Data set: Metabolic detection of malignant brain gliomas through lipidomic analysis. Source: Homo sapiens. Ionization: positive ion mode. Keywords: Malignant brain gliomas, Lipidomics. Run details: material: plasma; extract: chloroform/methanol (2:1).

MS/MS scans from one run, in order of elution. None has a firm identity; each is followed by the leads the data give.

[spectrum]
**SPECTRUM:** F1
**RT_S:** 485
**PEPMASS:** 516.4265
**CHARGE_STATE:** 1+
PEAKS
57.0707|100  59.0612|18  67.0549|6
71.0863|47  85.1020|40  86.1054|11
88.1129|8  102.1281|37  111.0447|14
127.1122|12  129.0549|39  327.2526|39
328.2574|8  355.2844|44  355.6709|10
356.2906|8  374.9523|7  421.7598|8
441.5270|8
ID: Candidate ion formulas, none certain: C29H58NO6+, score 0.65. Assuming C29H58NO6+: fragment formulas: 355.2844 C21H39O4+, 327.2526 C19H35O4+, 129.0549 C6H9O3+, 127.1122 C8H15O+, 111.0447 C6H7O2+, 85.1020 C6H13+, 71.0863 C5H11+, 67.0549 C5H7+, 57.0707 C4H9+.

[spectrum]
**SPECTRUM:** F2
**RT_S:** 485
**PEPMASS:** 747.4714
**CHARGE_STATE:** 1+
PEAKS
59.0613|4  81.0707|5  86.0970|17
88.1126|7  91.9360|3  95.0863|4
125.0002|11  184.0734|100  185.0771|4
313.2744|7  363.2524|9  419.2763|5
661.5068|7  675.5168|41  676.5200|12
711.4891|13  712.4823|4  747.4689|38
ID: By mass alone: 88.1126 C5H14N+, 86.0970 C5H12N+, 81.0707 C6H9+.

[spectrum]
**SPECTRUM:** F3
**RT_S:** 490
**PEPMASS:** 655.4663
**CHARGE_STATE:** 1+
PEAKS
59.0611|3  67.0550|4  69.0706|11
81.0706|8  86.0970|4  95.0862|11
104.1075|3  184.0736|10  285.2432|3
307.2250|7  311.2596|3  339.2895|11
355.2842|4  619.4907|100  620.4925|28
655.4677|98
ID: Precursor loses HCl to 619.4907. By mass alone: 95.0862 C7H11+, 81.0706 C6H9+, 69.0706 C5H9+.

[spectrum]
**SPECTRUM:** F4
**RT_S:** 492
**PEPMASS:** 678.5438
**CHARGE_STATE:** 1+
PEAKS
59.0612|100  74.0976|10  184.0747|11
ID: By mass alone: 74.0976 C4H12N+, 59.0612 C2H7N2+.

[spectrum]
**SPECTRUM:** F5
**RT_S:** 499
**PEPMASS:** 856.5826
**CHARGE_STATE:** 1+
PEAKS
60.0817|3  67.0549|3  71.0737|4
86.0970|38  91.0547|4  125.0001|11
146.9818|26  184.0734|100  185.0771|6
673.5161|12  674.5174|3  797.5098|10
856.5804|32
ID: Ion formula probably C48H84NNaO8P+. Another ion of the same compound would help confirm this.
Peaks: 86.0970: C5H12N+ | 146.9818: C2H5NaO4P+ | 797.5098: C45H75NaO8P+ | 856.5804: precursor

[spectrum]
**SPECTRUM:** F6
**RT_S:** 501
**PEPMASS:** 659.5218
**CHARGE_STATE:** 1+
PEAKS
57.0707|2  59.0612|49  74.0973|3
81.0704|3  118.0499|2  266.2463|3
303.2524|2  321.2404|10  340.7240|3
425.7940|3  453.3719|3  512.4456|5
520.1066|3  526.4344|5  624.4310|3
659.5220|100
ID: Composition C39H72NaO6+; not identified further. Another ion of the same compound would help confirm this.

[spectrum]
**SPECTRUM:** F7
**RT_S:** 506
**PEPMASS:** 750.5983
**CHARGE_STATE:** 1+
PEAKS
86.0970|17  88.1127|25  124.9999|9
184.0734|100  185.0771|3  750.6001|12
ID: Candidate ion formulas, none certain: C41H85NO8P+, score 0.81. If right, neutral C41H84NO8P, [M+H]+. Assuming C41H85NO8P+: main product ions: 124.9999 C2H6O4P+, 88.1127 C5H14N+, 86.0970 C5H12N+.

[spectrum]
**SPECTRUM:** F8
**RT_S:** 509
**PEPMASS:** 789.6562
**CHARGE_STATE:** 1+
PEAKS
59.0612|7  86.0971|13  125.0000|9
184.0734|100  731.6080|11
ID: By mass alone: 86.0971 C5H12N+, 59.0612 C2H7N2+.

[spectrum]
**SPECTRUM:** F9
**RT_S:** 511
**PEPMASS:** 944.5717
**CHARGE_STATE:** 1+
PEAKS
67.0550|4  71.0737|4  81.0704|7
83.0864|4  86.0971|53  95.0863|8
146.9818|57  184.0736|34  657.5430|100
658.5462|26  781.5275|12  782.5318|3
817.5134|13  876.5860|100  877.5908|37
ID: By mass alone: 95.0863 C7H11+, 86.0971 C5H12N+, 81.0704 C6H9+.

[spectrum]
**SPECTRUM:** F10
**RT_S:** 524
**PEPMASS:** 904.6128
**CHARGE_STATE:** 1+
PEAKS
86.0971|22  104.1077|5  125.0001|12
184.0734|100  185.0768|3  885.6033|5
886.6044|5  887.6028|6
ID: Likely formula C51H86NO10P ([M+H]+, ion C51H87NO10P+).
Ranked candidates for C51H86NO10P [M+H]+: CCCCCCC=CCC=CCC=CCCCCCCCCC(=O)OCC(COP(=O)([O-])OCC[N+](C)(C)C)OC(=O)CCCC=CCC1C=CC(=O)C1C=CC(O)CCCCC 8% | CCCCCCC=CCC=CCC=CCCCCCCCCC(=O)OC(COC(=O)CCCC=CCC1C=CC(=O)C1C=CC(O)CCCCC)COP(=O)([O-])OCC[N+](C)(C)C 6% | not listed 86%
Peaks: 86.0971: C5H12N+ | 104.1077: C5H14NO+ | 125.0001: C2H6O4P+

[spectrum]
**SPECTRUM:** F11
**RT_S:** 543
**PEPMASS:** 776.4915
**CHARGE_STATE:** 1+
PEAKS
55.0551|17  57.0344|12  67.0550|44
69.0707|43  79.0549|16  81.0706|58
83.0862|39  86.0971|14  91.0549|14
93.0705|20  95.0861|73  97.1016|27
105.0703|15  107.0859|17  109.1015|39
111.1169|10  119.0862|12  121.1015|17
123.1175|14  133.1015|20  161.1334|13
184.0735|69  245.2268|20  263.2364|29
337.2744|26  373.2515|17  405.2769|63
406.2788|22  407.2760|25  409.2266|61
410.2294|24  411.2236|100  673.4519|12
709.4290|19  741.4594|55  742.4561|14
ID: Precursor loses H2O + NH3 to 741.4594. By mass alone: 161.1334 C12H17+, 133.1015 C10H13+, 123.1175 C9H15+, 121.1015 C9H13+, 119.0862 C9H11+, 111.1169 C8H15+, 109.1015 C8H13+, 107.0859 C8H11+, 105.0703 C8H9+, 97.1016 C7H13+, 95.0861 C7H11+, 93.0705 C7H9+, 91.0549 C7H7+, 86.0971 C5H12N+, 83.0862 C6H11+, 81.0706 C6H9+, 79.0549 C6H7+, 69.0707 C5H9+, 67.0550 C5H7+, 57.0344 C3H5O+, 55.0551 C4H7+.

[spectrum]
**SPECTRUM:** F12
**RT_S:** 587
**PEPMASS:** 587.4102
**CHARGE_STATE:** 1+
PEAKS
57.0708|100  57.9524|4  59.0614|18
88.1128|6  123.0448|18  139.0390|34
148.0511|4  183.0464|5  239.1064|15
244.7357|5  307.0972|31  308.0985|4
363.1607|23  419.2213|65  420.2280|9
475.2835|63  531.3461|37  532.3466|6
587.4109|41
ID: By mass alone: 123.0448 C7H7O2+, 88.1128 C5H14N+, 59.0614 C2H7N2+, 57.0708 C4H9+.

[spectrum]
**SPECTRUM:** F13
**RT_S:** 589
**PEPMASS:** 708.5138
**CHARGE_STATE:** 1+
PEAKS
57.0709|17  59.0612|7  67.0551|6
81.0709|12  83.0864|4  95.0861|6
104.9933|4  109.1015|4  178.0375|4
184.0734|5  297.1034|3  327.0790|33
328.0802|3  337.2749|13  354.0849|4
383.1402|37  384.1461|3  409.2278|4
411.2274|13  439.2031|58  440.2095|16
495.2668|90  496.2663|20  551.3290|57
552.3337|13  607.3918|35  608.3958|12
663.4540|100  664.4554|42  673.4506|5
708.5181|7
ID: By mass alone: 95.0861 C7H11+, 81.0709 C6H9+, 67.0551 C5H7+, 59.0612 C2H7N2+, 57.0709 C4H9+.

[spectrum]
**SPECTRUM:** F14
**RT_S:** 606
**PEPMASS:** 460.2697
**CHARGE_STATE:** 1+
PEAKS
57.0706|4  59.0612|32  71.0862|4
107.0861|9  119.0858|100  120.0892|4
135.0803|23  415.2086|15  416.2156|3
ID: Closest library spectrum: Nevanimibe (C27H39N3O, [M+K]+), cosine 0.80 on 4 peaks; too weak to name it. By mass alone: 119.0858 C9H11+, 107.0861 C8H11+, 59.0612 C2H7N2+.

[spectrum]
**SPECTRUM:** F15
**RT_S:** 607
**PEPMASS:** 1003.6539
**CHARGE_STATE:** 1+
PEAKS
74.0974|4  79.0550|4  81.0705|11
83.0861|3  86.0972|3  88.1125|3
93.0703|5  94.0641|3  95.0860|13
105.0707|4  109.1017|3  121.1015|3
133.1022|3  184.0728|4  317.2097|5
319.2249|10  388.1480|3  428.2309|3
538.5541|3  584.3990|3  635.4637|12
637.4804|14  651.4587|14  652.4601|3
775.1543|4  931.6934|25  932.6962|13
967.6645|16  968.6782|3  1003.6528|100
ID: By mass alone: 133.1022 C10H13+, 121.1015 C9H13+, 109.1017 C8H13+, 105.0707 C8H9+, 95.0860 C7H11+, 93.0703 C7H9+, 88.1125 C5H14N+, 86.0972 C5H12N+, 83.0861 C6H11+, 81.0705 C6H9+, 79.0550 C6H7+, 74.0974 C4H12N+.
